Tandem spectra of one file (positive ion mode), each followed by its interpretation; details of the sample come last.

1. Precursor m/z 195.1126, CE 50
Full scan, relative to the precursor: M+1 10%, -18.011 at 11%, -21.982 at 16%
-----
	(46.551,13)
	(70.065,100) "C4H8N+"
	(98.060,56) "C5H8NO+"
	(123.725,14)
	(195.113,63) "precursor"
-----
Composition C10H15N2O2+; not identified further. (p = 1.00). Retention time: 53 s.

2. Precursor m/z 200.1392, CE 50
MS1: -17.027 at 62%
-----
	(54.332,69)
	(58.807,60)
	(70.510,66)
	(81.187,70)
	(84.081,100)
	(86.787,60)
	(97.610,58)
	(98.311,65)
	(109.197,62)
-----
Tentative composition C9H18N3O2+. May be an in-source fragment. Much of the strong signal is not assigned to this ion. Retention time: 53 s.

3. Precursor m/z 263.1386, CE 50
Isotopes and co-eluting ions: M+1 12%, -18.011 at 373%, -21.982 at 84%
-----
	(70.065,100) "C4H8N+"
	(92.602,7)
	(107.050,6)
	(113.445,5)
	(168.413,5)
	(228.411,15)
-----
Tentative composition C14H19N2O3+. (p = 0.59). Retention time: 55 s.

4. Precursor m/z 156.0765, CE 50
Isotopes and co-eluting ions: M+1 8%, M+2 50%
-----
	(50.286,12)
	(57.797,12)
	(64.755,13)
	(76.309,11)
	(83.061,14) "C4H7N2+"
	(110.071,100) "C5H8N3+"
-----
[M+H]+ of C6H9N3O2; probably histidine, NC(Cc1c[nH]cn1)C(=O)O or a near isomer. (p = 0.71). Retention time: 55 s.
Possible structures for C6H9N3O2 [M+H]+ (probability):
- 0.45 histidine, NC(Cc1c[nH]cn1)C(=O)O
- 0.55 not listed

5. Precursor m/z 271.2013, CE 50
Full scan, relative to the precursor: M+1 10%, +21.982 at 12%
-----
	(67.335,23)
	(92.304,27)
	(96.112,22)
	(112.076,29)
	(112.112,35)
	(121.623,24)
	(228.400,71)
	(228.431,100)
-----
Composition C14H27N2O3+; not identified further. This scan alone may not settle the call. Much of the strong signal is not assigned to this ion. Retention time: 58 s.

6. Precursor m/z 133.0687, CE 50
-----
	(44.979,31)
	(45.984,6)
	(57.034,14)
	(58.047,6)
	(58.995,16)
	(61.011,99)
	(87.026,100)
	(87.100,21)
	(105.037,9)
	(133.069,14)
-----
Composition C5H10NO3+; not identified further. What was isolated is the M+1 isotope of that ion. The spectrum may be mixed. Retention time: 60 s.

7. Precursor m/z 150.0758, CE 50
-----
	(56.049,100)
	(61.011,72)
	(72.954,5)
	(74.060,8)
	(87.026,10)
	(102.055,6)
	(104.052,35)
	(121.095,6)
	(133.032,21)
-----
Ion C5H12NO4+, likely [M+H]+ of C5H11NO4; structure open. Much of the strong signal is not assigned to this ion. The spectrum may be mixed. Retention time: 61 s.

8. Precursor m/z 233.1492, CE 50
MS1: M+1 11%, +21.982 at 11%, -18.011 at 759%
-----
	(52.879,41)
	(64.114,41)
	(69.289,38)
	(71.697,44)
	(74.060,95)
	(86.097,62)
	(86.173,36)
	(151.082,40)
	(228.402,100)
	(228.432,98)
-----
Composition C10H21N2O4+; not identified further. Much of the strong signal is not assigned to this ion. Retention time: 62 s.

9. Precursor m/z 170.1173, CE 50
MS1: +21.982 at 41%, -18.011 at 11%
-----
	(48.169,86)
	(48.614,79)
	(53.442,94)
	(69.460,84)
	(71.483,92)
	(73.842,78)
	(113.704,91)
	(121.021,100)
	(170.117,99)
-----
Tentative composition C9H16NO2+. This scan alone may not settle the call. Much of the strong signal is not assigned to this ion. Retention time: 62 s.

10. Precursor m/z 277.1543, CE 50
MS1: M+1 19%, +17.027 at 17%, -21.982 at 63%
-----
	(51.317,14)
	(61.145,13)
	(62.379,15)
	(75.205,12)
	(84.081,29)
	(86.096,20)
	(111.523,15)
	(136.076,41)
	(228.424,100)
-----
Tentative composition C15H21N2O3+. Much of the strong signal is not assigned to this ion. Retention time: 64 s.

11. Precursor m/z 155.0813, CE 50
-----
	(42.034,40) "C2H4N+"
	(84.081,39) "C5H10N+"
	(86.097,70)
	(127.087,46) "C6H11N2O+"
	(155.082,100) "precursor"
-----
Composition C7H11N2O2+; not identified further. (p = 0.94) The spectrum may be mixed. Retention time: 65 s.
Possible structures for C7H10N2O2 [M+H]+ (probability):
- 0.09 5-(2-methylprop-2-enyl)imidazolidine-2,4-dione, C=C(C)CC1NC(=O)NC1=O
- 0.09 1,5,6,7,8,8a-hexahydroimidazo[1,2-a]pyridine-2,3-dione, O=C1NC2CCCCN2C1=O
- 0.09 5-methyl-5-prop-2-enylimidazolidine-2,4-dione, C=CCC1(C)NC(=O)NC1=O
- 0.05 1,4-diazabicyclo[4.2.1]nonane-2,3-dione, O=C1NCC2CCN(C2)C1=O
- 0.68 not listed

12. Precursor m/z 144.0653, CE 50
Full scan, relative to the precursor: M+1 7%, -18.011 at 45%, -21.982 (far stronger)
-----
	(55.054,12) "C4H7+"
	(70.065,53) "C4H8N+"
	(81.975,7)
	(98.060,56) "C5H8NO+"
	(98.096,100)
	(144.066,14) "precursor"
-----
Ion C6H10NO3+, likely [M+H]+ of C6H9NO3; structure open. (p = 0.89). Retention time: 67 s.

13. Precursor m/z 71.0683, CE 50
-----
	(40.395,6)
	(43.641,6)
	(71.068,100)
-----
Composition C4H8N+; not identified further. What was isolated is the M+1 isotope of that ion. Retention time: 67 s.

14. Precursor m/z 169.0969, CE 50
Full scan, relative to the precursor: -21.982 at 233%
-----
	(44.050,26) "C2H6N+"
	(70.065,100) "C4H8N+"
	(72.044,20) "C3H6NO+"
	(159.969,18)
	(169.097,52) "precursor"
-----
Ion C8H13N2O2+, likely [M+H]+ of C8H12N2O2; structure open. (p = 0.86). Retention time: 69 s.

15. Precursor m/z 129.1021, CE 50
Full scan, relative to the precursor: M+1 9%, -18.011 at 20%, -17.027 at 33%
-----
	(40.816,13)
	(42.403,13)
	(51.621,12)
	(55.947,13)
	(84.044,38) "C4H6NO+"
	(84.081,100) "C5H10N+"
	(117.267,13)
-----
Ion C6H13N2O+, likely [M+H]+ of C6H12N2O; structure open. Class: Carboxylic acids and derivatives. (p = 0.77). Retention time: 74 s.
Possible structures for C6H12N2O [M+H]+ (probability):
- 0.13 NC1CCCCNC1=O
- 0.87 not listed

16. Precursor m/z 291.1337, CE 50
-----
	(53.204,9)
	(53.761,9)
	(70.065,10) "C4H8N+"
	(98.097,100) "C6H12N+"
	(194.258,8)
	(228.420,18)
-----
Ion C15H19N2O4+, likely [M+H]+ of C15H18N2O4; structure open. (p = 0.87) The spectrum may be mixed. Retention time: 80 s.

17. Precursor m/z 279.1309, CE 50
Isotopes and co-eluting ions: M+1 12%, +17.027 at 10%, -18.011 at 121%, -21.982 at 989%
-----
	(70.065,59) "C4H8N+"
	(86.096,52) "C5H12N+"
	(87.887,46)
	(120.081,100) "C8H10N+"
-----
Ion C12H20N2NaO4+, likely [M+Na]+ of C12H20N2O4; structure open. Class: Carboxylic acids and derivatives. Another ion of the same compound would help confirm this. (p = 0.71). Retention time: 81 s.

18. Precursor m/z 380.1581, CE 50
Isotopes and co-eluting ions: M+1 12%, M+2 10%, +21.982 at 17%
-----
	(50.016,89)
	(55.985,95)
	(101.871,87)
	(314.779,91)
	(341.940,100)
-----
Composition C16H27KN3O5+; not identified further. Another ion of the same compound would help confirm this. Much of the strong signal is not assigned to this ion. Retention time: 82 s.

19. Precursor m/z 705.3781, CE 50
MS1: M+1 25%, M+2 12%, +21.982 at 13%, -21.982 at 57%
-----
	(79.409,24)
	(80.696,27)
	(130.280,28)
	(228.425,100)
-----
Composition C32H54N6NaO10+; not identified further. Another ion of the same compound would help confirm this. Much of the strong signal is not assigned to this ion. Retention time: 85 s.

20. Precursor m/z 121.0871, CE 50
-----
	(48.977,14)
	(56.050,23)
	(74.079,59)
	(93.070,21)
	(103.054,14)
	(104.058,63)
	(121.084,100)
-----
Small ions: 56.050 C3H6N+. Formula: undetermined. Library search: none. The spectrum may be mixed. Retention time: 88 s.

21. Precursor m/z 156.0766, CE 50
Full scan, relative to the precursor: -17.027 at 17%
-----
	(51.647,17)
	(53.701,15)
	(106.892,16)
	(110.071,100) "C5H8N3+"
-----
Ion C6H10N3O2+, likely [M+H]+ of C6H9N3O2; structure open. This scan alone may not settle the call. (p = 0.74). Retention time: 90 s.
Possible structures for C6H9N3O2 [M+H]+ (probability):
- 0.23 histidine, NC(Cc1c[nH]cn1)C(=O)O
- 0.03 Cc1ncc(N)n1CC(=O)O (in silico)
- 0.74 not listed

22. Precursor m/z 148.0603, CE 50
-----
	(84.044,100) "C4H6NO+"
	(85.084,45)
	(102.585,39)
-----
Tentatively glutamic acid, NC(CCC(=O)O)C(=O)O or a related isomer (C5H9NO4, [M+H]+). Class: Carboxylic acids and derivatives. (p = 0.67) The spectrum may be mixed. Retention time: 94 s.
Possible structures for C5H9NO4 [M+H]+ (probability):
- 0.38 glutamic acid, NC(CCC(=O)O)C(=O)O
- 0.05 5-Hydroxy-4-oxo-norvaline, NC(CC(=O)CO)C(=O)O
- 0.03 4,5-dihydroxypyrrolidine-2-carboxylic acid, O=C(O)C1CC(O)C(O)N1
- 0.54 not listed

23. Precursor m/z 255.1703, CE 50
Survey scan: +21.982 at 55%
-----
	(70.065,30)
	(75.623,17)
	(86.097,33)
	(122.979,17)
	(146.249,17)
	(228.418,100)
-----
Composition C13H23N2O3+; not identified further. This scan alone may not settle the call. Much of the strong signal is not assigned to this ion. Retention time: 94 s.

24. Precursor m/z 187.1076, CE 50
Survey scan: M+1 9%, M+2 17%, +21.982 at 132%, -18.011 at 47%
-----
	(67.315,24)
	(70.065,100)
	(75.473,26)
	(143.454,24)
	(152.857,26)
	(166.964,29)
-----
Tentative composition C8H15N2O3+. Much of the strong signal is not assigned to this ion. Retention time: 94 s.

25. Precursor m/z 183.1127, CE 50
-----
	(70.065,100) "C4H8N+"
	(72.081,57) "C4H10N+"
	(84.044,59) "C4H6NO+"
	(155.118,55) "C8H15N2O+"
-----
Ion C9H15N2O2+, likely [M+H]+ of C9H14N2O2; structure open. (p = 0.85) The spectrum may be mixed. Retention time: 95 s.

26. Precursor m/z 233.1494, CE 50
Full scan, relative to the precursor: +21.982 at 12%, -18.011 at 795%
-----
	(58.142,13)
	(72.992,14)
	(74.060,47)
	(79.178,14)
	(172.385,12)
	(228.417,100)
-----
Composition C10H21N2O4+; not identified further. This scan alone may not settle the call. Much of the strong signal is not assigned to this ion. Retention time: 96 s.

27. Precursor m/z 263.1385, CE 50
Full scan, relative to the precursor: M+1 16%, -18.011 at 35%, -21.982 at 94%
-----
	(67.494,6)
	(70.065,100) "C4H8N+"
	(83.261,5)
	(96.611,6)
	(99.677,5)
	(148.205,5)
	(153.553,6)
	(228.417,38)
-----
Ion C14H19N2O3+, likely [M+H]+ of C14H18N2O3; structure open. This scan alone may not settle the call. (p = 0.83). Retention time: 97 s.
Possible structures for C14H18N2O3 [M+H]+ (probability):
- 0.24 Prolylyphenylalanine, O=C(O)C(Cc1ccccc1)NC(=O)C1CCCN1
- 0.76 not listed

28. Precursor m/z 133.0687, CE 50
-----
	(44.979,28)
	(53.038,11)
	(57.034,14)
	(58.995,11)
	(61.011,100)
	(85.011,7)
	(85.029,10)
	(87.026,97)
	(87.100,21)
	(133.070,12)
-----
Composition C5H10NO3+; not identified further. What was isolated is the M+1 isotope of that ion. The spectrum may be mixed. Retention time: 97 s.

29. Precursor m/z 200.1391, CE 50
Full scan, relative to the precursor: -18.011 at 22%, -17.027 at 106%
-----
	(84.081,100) "C5H10N+"
	(99.056,72) "C4H7N2O+"
	(161.945,54)
	(186.192,66)
-----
Tentative composition C9H18N3O2+. (p = 0.78). Retention time: 100 s.

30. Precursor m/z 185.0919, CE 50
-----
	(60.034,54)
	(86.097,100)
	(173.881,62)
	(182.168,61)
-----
Tentative composition C8H13N2O3+. Much of the strong signal is not assigned to this ion. The spectrum may be mixed. Retention time: 102 s.

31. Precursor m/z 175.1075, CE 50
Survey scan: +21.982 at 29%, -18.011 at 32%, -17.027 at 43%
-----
	(54.914,31)
	(70.065,82) "C4H8N+"
	(84.081,54) "C5H10N+"
	(112.076,100) "C6H10NO+"
-----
Ion C7H15N2O3+, likely [M+H]+ of C7H14N2O3; structure open. Class: Carboxylic acids and derivatives. (p = 0.89). Retention time: 104 s.

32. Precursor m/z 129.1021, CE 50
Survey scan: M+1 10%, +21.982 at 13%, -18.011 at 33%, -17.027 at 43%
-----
	(65.192,15)
	(84.044,63) "C4H6NO+"
	(84.081,100) "C5H10N+"
	(94.568,17)
-----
Ion C6H13N2O+, likely [M+H]+ of C6H12N2O; structure open. (p = 0.70). Retention time: 104 s.

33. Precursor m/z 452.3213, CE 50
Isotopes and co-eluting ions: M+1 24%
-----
	(57.070,39) "C4H9+"
	(89.060,100) "C4H9O2+"
	(155.070,72) "C8H11O3+"
	(207.879,39)
	(277.104,32)
	(378.386,39)
	(411.962,35)
-----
Tentatively Bis[2-(2-butoxyethoxy)ethyl] hexandioate, CCCCOCCOCCOC(=O)CCCCC(=O)OCCOCCOCCCC or a related isomer (C22H42O8, [M+NH4]+). (p = 0.56). Retention time: 107 s.
Possible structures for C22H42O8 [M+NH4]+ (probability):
- 0.28 Bis[2-(2-butoxyethoxy)ethyl] hexandioate, CCCCOCCOCCOC(=O)CCCCC(=O)OCCOCCOCCCC
- 0.72 not listed

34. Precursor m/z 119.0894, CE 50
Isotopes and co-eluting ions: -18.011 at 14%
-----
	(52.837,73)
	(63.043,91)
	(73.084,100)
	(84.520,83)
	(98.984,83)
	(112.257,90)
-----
Tentative composition C5H12NO2+. What was isolated is the M+1 isotope of that ion. Retention time: 110 s.

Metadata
Organism: Escherichia coli
Instrument: Thermo Orbitrap Exploris 240
Time: 4 h
Strain: clinical isolate
Dose: 4x MIC
Material: culture supernatant
Project: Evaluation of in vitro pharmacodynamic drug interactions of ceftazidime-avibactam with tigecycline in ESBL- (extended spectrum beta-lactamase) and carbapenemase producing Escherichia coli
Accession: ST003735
